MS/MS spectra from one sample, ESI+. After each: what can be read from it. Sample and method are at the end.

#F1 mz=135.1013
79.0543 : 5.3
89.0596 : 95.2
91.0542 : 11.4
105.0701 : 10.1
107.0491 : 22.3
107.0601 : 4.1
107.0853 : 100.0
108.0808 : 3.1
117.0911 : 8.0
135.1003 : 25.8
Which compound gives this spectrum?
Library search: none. No formula scored well. Precursor loses C2H6O to 89.0596. Low-mass fragments fit 117.0911 C6H13O2+, 89.0596 C4H9O2+. Possible markers: 89.0596 (polyethylene glycol unit). tR 0.8 min.

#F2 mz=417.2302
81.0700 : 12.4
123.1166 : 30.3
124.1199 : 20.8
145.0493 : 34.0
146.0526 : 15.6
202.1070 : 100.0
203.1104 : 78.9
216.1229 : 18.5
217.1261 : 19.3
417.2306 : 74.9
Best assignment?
C20H34NO8+; most likely C20H33NO8 as [M+H]+. No structure assigned. What was isolated is the M+1 isotope of that ion. (p = 0.89). tR 2.0 min.

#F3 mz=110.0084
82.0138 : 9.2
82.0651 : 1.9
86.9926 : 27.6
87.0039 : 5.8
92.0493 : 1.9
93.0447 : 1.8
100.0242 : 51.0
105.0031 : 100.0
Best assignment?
Reads as magnesium adduct ion (MgC3H4NO2+). (p = 0.96). tR 0.3 min.

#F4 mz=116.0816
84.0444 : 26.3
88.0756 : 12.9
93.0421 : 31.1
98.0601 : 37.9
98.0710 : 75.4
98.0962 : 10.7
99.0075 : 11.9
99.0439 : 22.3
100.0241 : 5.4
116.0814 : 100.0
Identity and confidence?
C4H10N3O+; most likely C4H9N3O as [M+H]+. No structure assigned. tR 0.4 min.

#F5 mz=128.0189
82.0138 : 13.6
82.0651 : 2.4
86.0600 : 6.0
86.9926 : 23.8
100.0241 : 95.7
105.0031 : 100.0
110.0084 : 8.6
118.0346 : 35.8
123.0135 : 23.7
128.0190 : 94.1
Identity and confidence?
Reads as magnesium adduct ion (MgC3H6NO3+). (p = 0.67). tR 0.3 min.

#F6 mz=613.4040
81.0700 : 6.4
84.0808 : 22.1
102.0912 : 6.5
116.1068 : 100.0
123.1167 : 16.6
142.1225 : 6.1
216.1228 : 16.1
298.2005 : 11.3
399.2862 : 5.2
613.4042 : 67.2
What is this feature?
Main product ions: 123.1167 C9H15+, 116.1068 C6H14NO+, 84.0808 C5H10N+. C32H57N2O9+; most likely C32H56N2O9 as [M+H]+. No structure assigned. (p = 0.77). tR 2.2 min.

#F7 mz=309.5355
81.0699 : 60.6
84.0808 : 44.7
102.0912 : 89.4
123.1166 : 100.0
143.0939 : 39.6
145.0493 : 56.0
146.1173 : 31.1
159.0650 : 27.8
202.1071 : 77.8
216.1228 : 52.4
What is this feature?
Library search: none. No formula scored well. Low-mass fragments fit 102.0912 C5H12NO+, 84.0808 C5H10N+, 81.0699 C6H9+. Possible markers: 84.0808 (lysine or pipecolate immonium). tR 2.3 min.

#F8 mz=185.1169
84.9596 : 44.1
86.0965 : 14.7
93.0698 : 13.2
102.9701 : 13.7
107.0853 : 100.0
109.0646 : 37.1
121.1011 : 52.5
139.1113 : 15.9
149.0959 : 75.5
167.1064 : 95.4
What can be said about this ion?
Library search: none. No formula scored well. Precursor loses H2O to 167.1064, 2 H2O to 149.0959, CH2O2 to 139.1113, CH2O2 + H2O to 121.1011. Low-mass fragments fit 121.1011 C9H13+, 109.0646 C7H9O+, 107.0853 C8H11+. tR 2.2 min.

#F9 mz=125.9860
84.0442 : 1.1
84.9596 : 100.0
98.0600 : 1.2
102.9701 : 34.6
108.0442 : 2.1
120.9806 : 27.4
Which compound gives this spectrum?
Reads as calcium adduct ion (CaC3H4NO2+). (p = 0.65). tR 1.4 min.

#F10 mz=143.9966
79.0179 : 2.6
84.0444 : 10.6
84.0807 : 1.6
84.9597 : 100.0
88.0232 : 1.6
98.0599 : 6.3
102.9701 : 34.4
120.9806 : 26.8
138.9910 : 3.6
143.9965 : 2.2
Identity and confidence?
Reads as calcium adduct ion (CaC3H6NO3+). (p = 0.58). tR 1.1 min.

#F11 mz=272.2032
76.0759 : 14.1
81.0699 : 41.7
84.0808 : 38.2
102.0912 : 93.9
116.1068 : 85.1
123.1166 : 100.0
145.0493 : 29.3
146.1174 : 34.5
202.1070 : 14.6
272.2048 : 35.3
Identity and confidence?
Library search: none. Formula candidates: C15H30NOS+ (score 0.37, explains 62%). Low-mass fragments fit 123.1166 C9H15+, 116.1068 C6H14NO+, 102.0912 C5H12NO+. tR 1.9 min.

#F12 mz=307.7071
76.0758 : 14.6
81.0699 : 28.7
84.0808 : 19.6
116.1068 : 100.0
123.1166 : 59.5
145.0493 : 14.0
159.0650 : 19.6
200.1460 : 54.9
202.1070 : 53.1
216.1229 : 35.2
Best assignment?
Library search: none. No formula scored well. Low-mass fragments fit 84.0808 C5H10N+, 81.0699 C6H9+, 76.0758 C3H10NO+. Possible markers: 84.0808 (lysine or pipecolate immonium). tR 2.2 min.

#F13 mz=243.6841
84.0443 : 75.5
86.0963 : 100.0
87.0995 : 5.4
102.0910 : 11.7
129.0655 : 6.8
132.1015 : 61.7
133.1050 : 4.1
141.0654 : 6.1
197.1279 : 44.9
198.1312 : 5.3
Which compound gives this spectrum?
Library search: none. No formula scored well. tR 1.8 min.

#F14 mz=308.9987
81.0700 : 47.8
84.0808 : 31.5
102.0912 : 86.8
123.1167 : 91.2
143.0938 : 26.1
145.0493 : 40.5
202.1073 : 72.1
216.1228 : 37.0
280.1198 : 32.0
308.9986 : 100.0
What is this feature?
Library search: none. No formula scored well. Low-mass fragments fit 102.0912 C5H12NO+, 84.0808 C5H10N+, 81.0700 C6H9+. Possible markers: 84.0808 (lysine or pipecolate immonium). tR 2.4 min.

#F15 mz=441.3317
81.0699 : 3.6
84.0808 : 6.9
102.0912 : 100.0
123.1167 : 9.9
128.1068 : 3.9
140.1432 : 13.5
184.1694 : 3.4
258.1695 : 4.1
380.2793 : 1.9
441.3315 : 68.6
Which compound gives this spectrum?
Fragments: 258.1695 C13H24NO4+, 140.1432 C9H18N+, 123.1167 C9H15+, 102.0912 C5H12NO+, 84.0808 C5H10N+. C24H45N2O5+; most likely C24H44N2O5 as [M+H]+. No structure assigned. Likely class: Piperidines. (p = 0.90). tR 1.5 min.
Chance of each structure for C24H44N2O5 [M+H]+: CC1(C)CC(OC(=O)CCC(=O)OC2CC(C)(C)N(CCO)C(C)(C)C2)CC(C)(C)N1 (in silico), p=16%; none of these, p=84%

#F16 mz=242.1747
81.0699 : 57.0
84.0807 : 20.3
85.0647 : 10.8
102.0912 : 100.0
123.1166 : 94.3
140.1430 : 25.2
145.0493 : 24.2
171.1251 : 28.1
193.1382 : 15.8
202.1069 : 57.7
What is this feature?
Best ion formula, uncertain: C13H24NO3+. This ion alone may not settle the call. (p = 0.84). tR 1.9 min.

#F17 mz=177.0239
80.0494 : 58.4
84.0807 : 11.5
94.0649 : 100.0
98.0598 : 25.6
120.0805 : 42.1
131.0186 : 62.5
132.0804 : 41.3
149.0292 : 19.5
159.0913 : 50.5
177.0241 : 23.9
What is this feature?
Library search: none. No formula scored well. Precursor loses CO to 149.0292, CH2O2 to 131.0186. tR 0.4 min.

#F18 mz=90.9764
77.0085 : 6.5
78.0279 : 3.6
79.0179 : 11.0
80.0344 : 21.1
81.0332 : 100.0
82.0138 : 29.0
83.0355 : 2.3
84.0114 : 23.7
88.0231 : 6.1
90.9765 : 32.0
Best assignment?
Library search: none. No formula scored well. tR 0.3 min.

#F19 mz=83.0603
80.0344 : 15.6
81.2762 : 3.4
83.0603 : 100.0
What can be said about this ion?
Best ion formula, uncertain: C4H7N2+. Possibly formed in the source. tR 1.2 min.

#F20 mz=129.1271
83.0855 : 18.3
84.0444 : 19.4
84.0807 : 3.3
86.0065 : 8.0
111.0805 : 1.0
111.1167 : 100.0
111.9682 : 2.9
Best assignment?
Peaks explained: 111.1167 C8H15+, 83.0855 C6H11+. C8H17O+; most likely C8H16O as [M+H]+. No structure assigned. (p = 0.80). tR 1.8 min.

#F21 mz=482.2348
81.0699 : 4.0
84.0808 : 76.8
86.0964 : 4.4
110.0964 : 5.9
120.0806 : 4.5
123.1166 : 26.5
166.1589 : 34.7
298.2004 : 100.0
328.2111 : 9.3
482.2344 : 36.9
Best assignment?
C22H37NNaO9+; most likely C22H37NO9 as [M+Na]+. No structure assigned. This ion alone may not settle the call. (p = 0.81). tR 2.1 min.

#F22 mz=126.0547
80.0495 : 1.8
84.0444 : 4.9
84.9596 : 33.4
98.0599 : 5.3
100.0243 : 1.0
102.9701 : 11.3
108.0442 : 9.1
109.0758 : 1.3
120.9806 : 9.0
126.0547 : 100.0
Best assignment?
Main product ions: 108.0442 C6H6NO+, 98.0599 C5H8NO+. C6H8NO2+; most likely C6H7NO2 as [M+H]+. No structure assigned. tR 0.4 min.

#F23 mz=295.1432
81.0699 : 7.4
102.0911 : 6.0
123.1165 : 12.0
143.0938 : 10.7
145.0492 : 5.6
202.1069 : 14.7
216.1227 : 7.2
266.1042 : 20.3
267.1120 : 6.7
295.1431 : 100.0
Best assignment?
Assigned ions: 267.1120 C16H15N2O2+, 102.0911 C5H12NO+, 81.0699 C6H9+. C18H19N2O2+; most likely C18H18N2O2 as [M+H]+. No structure assigned. (p = 0.81). tR 2.2 min.

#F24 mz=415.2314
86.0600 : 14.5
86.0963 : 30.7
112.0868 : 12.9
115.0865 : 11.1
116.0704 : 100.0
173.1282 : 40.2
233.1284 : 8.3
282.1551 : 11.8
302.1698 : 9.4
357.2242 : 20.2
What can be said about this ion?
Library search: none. No formula scored well. Low-mass fragments fit 173.1282 C8H17N2O2+, 116.0704 C5H10NO2+, 86.0963 C5H12N+. Possible markers: 86.0963 (leucine or isoleucine immonium). tR 2.1 min.

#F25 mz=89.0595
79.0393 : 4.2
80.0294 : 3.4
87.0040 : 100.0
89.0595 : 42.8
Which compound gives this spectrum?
Best ion formula, uncertain: C4H9O2+. Possibly formed in the source. tR 0.7 min.

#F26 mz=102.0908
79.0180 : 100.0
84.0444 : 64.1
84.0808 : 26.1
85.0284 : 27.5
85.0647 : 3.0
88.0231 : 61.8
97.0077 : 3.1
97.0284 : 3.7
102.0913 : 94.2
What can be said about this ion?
Composition C5H12NO+; not identified further. Possibly formed in the source. Some main peaks are unassigned, so the spectrum may be mixed. tR 1.6 min.

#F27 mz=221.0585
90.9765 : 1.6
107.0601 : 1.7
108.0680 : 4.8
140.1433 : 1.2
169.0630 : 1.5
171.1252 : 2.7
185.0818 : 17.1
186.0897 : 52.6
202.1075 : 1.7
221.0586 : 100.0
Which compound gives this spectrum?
C10H10ClN4+; most likely C10H9ClN4 as [M+H]+. No structure assigned. (p = 0.77). tR 0.9 min.
Chance of each structure for C10H9ClN4 [M+H]+: 4-N-(6-chloropyridazin-3-yl)benzene-1,4-diamine, Nc1ccc(Nc2ccc(Cl)nn2)cc1, p=22%; Nc1ccc(Nc2nccc(Cl)n2)cc1 (in silico), p=3%; none of these, p=75%

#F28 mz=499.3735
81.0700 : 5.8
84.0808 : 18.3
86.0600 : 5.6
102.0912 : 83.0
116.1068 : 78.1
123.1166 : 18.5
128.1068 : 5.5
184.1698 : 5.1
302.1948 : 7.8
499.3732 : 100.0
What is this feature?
Best ion formula, uncertain: C27H51N2O6+. (p = 0.56). tR 1.7 min.

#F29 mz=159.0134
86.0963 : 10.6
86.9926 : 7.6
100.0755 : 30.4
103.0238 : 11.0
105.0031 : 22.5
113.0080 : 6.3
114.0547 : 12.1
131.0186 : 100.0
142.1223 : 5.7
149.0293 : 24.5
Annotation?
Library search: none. No formula scored well. Precursor loses CO to 131.0186. tR 0.4 min.

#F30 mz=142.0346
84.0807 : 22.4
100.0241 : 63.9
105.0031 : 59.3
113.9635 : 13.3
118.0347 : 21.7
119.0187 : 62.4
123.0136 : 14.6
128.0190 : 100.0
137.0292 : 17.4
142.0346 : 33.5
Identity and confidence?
Reads as magnesium adduct ion (MgC4H8NO3+). (p = 0.68). tR 0.4 min.

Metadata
Sample origin: Homo sapiens
Mass spectrometer: Q Exactive
Run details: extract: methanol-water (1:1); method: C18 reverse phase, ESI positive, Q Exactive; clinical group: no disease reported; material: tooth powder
Project: phase2 1000 teeth
Accession: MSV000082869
